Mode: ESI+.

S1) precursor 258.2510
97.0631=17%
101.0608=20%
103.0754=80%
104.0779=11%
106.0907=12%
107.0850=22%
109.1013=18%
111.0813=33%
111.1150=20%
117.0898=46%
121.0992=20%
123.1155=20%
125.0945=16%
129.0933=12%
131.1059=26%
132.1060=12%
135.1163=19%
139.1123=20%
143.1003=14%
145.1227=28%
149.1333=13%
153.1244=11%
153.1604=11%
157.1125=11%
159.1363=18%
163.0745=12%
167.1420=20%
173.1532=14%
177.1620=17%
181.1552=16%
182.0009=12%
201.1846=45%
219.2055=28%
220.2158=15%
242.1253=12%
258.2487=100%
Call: Ion formula probably C16H33O2+. What was isolated is the M+1 isotope of that ion. RT = 1.1 min

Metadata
Organism: Homo sapiens
Instrument: maXis
This injection: material: skin swab
Study: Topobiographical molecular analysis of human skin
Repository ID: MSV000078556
